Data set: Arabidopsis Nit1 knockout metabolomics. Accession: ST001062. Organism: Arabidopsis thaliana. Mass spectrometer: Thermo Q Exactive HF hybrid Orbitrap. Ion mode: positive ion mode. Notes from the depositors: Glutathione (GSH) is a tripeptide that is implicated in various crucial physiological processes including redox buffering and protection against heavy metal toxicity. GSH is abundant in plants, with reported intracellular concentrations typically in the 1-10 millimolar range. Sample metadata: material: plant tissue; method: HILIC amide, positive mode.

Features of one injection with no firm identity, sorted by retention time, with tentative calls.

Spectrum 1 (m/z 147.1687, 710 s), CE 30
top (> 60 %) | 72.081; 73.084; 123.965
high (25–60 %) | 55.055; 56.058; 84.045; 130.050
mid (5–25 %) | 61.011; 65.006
The ion is C7H20N3+. The selected precursor is its M+1 isotope peak. The spectrum may be mixed.

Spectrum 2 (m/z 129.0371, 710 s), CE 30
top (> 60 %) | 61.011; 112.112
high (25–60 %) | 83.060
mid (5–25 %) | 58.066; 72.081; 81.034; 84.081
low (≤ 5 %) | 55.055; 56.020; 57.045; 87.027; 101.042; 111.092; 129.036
By mass alone: 83.060 C4H7N2+, 81.034 C5H5O+. Formula: undetermined. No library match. The spectrum may be mixed.

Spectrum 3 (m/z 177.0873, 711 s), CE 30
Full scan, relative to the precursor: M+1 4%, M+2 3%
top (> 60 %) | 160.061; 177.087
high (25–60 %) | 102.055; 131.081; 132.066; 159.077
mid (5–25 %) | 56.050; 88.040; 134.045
[M+H]+ of C6H12N2O4, probably 2-[2-aminoethyl(carboxymethyl)amino]acetic acid, NCCN(CC(=O)O)CC(=O)O.
Fragment ions: 56.050 C3H6N+; 88.040 C3H6NO2+ (C3H7NO2 lost); 102.055 C4H8NO2+ (C2H5NO2 lost); 131.081 C5H11N2O2+ (CH2O2 lost); 132.066 C5H10NO3+ (CH3NO lost); 134.045 C4H8NO4+ (C2H5N lost); 159.077 C6H11N2O3+ (H2O lost); 160.061 C6H10NO4+ (NH3 lost); 177.087 precursor
Structure candidates for C6H12N2O4 [M+H]+, most likely first: 2-[2-aminoethyl(carboxymethyl)amino]acetic acid, NCCN(CC(=O)O)CC(=O)O: 71%; Ethylenediaminediacetic acid, O=C(O)CNCCNCC(=O)O: 4%; none of these: 25%

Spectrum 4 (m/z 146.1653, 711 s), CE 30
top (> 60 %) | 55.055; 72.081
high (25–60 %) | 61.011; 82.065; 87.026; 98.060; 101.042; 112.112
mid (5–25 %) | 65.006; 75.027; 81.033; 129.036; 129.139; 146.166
[M+H]+ of C7H19N3; best candidate, uncertain: spermidine, NCCCCNCCCN. The spectrum may be mixed.

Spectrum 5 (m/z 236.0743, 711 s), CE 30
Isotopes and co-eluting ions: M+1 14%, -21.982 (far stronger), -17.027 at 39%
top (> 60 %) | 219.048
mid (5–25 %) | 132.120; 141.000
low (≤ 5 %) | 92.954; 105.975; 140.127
Best ion formula, uncertain: C12H14NO2S+.
Fragment ions: 141.000 C6H5O2S+ (C6H9N lost); 219.048 C12H11O2S+ (NH3 lost)

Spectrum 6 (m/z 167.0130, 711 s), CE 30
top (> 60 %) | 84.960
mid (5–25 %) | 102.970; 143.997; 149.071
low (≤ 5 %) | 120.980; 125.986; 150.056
Likely inorganic or metal-containing ion.

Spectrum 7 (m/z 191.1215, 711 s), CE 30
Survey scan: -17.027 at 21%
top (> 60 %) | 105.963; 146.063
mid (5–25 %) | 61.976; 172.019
Likely inorganic or metal-containing ion. A better scan would help confirm this.

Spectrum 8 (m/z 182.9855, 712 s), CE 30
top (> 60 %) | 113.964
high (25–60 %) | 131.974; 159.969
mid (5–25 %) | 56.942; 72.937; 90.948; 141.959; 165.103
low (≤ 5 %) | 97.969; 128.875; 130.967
Likely inorganic or metal-containing ion.

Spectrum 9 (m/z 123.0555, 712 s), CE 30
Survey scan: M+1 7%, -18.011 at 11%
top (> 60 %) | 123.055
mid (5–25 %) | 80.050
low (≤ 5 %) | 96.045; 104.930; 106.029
[M+H]+ of C6H6N2O, probably Nicotinamide, NC(=O)c1cccnc1. Likely class: Pyridines and derivatives.
Fragment ions: 80.050 C5H6N+ (HNCO lost); 96.045 C5H6NO+ (HCN lost); 106.029 C6H4NO+ (NH3 lost); 123.055 precursor
Structure candidates for C6H6N2O [M+H]+, most likely first: Nicotinamide, NC(=O)c1cccnc1: 75%; none of these: 25%

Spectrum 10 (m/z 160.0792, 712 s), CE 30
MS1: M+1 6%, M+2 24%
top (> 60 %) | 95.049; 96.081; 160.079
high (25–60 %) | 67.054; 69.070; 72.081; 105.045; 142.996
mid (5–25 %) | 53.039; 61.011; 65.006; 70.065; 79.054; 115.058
[M+H]+ of C7H13NOS; best candidate, uncertain: 6-methylsulfinylhexanenitrile, C[S+]([O-])CCCCCC#N.
Fragment ions: 53.039 C4H5+; 61.011 C2H5S+ (C5H9NO lost); 65.006 CH5OS+ (C6H9N lost); 67.054 C5H7+ (C2H7NOS lost); 69.070 C5H9+ (C2H5NOS lost); 70.065 C4H8N+ (C3H6OS lost); 72.081 C4H10N+ (C3H4OS lost); 79.054 C6H7+ (CH7NOS lost); 95.049 C6H7O+ (CH7NS lost); 96.081 C6H10N+ (CH4OS lost); 115.058 C6H11S+ (CH3NO lost); 160.079 precursor
Structure candidates for C7H13NOS [M+H]+, most likely first: 6-methylsulfinylhexanenitrile, C[S+]([O-])CCCCCC#N: 51%; 6-(methylthio)hexanenitrile oxide, CSCCCCCC#[N+][O-]: 7%; none of these: 42%

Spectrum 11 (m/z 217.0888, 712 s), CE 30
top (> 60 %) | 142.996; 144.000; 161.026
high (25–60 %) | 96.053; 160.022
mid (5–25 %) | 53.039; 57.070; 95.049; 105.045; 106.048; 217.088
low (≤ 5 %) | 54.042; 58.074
Likely magnesium adduct ion: MgC4H16N3O4Na+.

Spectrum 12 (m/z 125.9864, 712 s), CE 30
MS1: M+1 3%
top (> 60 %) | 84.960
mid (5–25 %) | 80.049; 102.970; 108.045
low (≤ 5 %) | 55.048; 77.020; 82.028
Likely calcium adduct ion: CaC3H4NO2+.

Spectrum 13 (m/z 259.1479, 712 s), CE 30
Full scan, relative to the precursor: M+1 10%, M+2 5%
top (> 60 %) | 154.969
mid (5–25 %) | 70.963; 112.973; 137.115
Likely inorganic or metal-containing ion. A better scan would help confirm this.

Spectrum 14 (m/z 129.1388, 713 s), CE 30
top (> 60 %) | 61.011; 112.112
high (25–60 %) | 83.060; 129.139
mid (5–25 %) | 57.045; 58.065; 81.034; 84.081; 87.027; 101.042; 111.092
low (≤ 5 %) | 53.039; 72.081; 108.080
The ion is C7H17N2+. A better scan would help confirm this. The spectrum may be mixed.

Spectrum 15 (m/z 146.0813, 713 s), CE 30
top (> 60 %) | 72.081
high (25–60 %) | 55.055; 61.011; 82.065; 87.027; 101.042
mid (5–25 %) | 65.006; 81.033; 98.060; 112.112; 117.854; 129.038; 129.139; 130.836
Ion C6H12NO3+, likely [M+H]+ of C6H11NO3; structure open. The spectrum may be mixed.
Fragment ions: 55.055 C4H7+ (C2H5NO3 lost); 72.081 C4H10N+ (C2H2O3 lost); 81.033 C5H5O+ (CH7NO2 lost); 82.065 C5H8N+ (CH2O2 + H2O lost); 98.060 C5H8NO+ (CH4O2 lost)
Structure candidates for C6H11NO3 [M+H]+, most likely first: 2-formamido-3-methylbutanoic acid, CC(C)C(NC=O)C(=O)O: 7%; 3-amino-4-methyl-2-oxopentanoic acid, CC(C)C(N)C(=O)C(=O)O: 5%; N-Isobutyrylglycine, CC(C)C(=O)NCC(=O)O: 4%; none of these: 84%

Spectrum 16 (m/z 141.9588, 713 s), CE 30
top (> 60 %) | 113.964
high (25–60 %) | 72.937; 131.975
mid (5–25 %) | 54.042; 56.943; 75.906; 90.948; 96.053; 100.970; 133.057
Likely inorganic or metal-containing ion.

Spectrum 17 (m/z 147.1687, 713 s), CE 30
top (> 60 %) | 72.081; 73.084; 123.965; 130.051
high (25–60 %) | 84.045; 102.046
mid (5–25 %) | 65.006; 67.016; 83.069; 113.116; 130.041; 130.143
The ion is C7H20N3+. The selected precursor is its M+1 isotope peak. The spectrum may be mixed.

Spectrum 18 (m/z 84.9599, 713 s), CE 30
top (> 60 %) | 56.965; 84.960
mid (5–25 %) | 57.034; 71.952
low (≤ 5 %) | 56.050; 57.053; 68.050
Likely inorganic or metal-containing ion.

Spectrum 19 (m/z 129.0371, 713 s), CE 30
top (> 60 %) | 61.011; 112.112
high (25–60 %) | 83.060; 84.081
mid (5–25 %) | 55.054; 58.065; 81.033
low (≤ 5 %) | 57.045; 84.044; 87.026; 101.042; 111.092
By mass alone: 83.060 C4H7N2+, 81.033 C5H5O+, 55.054 C4H7+. Formula: undetermined. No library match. The spectrum may be mixed.

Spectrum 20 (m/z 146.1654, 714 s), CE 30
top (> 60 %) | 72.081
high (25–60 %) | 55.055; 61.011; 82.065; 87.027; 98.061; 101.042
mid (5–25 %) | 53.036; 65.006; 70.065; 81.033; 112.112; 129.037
[M+H]+ of C7H19N3; best candidate, uncertain: spermidine, NCCCCNCCCN. Much of the strong signal is not assigned to this ion. The spectrum may be mixed.

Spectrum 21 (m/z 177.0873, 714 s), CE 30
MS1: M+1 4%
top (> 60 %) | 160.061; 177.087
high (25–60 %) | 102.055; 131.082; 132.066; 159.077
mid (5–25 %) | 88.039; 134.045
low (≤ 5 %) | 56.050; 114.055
[M+H]+ of C6H12N2O4, probably 2-[2-aminoethyl(carboxymethyl)amino]acetic acid, NCCN(CC(=O)O)CC(=O)O.
Fragment ions: 56.050 C3H6N+; 88.039 C3H6NO2+ (C3H7NO2 lost); 102.055 C4H8NO2+ (C2H5NO2 lost); 131.082 C5H11N2O2+ (CH2O2 lost); 132.066 C5H10NO3+ (CH3NO lost); 134.045 C4H8NO4+ (C2H5N lost); 159.077 C6H11N2O3+ (H2O lost); 160.061 C6H10NO4+ (NH3 lost); 177.087 precursor
Structure candidates for C6H12N2O4 [M+H]+, most likely first: 2-[2-aminoethyl(carboxymethyl)amino]acetic acid, NCCN(CC(=O)O)CC(=O)O: 71%; Ethylenediaminediacetic acid, O=C(O)CNCCNCC(=O)O: 4%; none of these: 25%

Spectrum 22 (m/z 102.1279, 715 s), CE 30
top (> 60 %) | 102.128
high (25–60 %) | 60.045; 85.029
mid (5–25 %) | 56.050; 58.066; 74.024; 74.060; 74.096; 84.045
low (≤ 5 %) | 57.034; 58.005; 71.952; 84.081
The ion is C6H16N+. The spectrum may be mixed.

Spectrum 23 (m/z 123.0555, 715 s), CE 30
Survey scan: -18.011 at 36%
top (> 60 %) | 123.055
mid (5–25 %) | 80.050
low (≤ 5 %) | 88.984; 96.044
[M+H]+ of C6H6N2O; a weak lead is Nicotinamide, NC(=O)c1cccnc1 or something close to it.
Fragment ions: 80.050 C5H6N+ (HNCO lost); 96.044 C5H6NO+ (HCN lost); 123.055 precursor
Structure candidates for C6H6N2O [M+H]+, most likely first: Nicotinamide, NC(=O)c1cccnc1: 48%; Isonicotinamide, NC(=O)c1ccncc1: 22%; none of these: 30%

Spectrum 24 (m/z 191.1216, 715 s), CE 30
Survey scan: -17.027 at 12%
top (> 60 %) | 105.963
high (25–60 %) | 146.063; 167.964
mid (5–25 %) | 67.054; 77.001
Likely inorganic or metal-containing ion. A better scan would help confirm this.

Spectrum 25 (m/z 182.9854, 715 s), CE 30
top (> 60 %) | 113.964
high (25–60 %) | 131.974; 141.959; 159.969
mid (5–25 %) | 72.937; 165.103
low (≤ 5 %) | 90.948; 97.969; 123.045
Likely inorganic or metal-containing ion.

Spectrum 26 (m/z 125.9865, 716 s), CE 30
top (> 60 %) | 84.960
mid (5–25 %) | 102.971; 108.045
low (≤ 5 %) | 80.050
Likely calcium adduct ion: CaC3H4NO2+.

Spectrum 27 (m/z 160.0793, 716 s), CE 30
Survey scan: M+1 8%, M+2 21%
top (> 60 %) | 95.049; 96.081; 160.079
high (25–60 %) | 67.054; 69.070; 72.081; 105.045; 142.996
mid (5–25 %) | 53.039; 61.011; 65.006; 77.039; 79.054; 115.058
[M+H]+ of C7H13NOS; best candidate, uncertain: 6-methylsulfinylhexanenitrile, C[S+]([O-])CCCCCC#N.
Fragment ions: 53.039 C4H5+; 61.011 C2H5S+ (C5H9NO lost); 65.006 CH5OS+ (C6H9N lost); 67.054 C5H7+ (C2H7NOS lost); 69.070 C5H9+ (C2H5NOS lost); 72.081 C4H10N+ (C3H4OS lost); 77.039 C6H5+ (CH9NOS lost); 79.054 C6H7+ (CH7NOS lost); 95.049 C6H7O+ (CH7NS lost); 96.081 C6H10N+ (CH4OS lost); 115.058 C6H11S+ (CH3NO lost); 160.079 precursor
Structure candidates for C7H13NOS [M+H]+, most likely first: 6-methylsulfinylhexanenitrile, C[S+]([O-])CCCCCC#N: 51%; 6-(methylthio)hexanenitrile oxide, CSCCCCCC#[N+][O-]: 7%; none of these: 42%

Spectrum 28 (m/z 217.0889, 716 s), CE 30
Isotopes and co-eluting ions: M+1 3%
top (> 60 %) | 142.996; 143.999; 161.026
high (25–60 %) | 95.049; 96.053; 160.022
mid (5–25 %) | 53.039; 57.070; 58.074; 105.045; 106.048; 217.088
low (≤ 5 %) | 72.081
Likely magnesium adduct ion: MgC4H16N3O4Na+.

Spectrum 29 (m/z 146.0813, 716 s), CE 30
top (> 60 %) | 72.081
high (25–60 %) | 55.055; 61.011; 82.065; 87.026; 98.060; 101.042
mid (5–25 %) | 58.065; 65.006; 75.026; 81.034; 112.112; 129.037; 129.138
Ion C6H12NO3+, likely [M+H]+ of C6H11NO3; structure open. The spectrum may be mixed.
Fragment ions: 55.055 C4H7+ (C2H5NO3 lost); 58.065 C3H8N+ (C3H4O3 lost); 72.081 C4H10N+ (C2H2O3 lost); 81.034 C5H5O+ (CH7NO2 lost); 82.065 C5H8N+ (CH2O2 + H2O lost); 98.060 C5H8NO+ (CH4O2 lost)
Structure candidates for C6H11NO3 [M+H]+, most likely first: 2-formamido-3-methylbutanoic acid, CC(C)C(NC=O)C(=O)O: 7%; 3-amino-4-methyl-2-oxopentanoic acid, CC(C)C(N)C(=O)C(=O)O: 5%; N-Isobutyrylglycine, CC(C)C(=O)NCC(=O)O: 4%; none of these: 84%
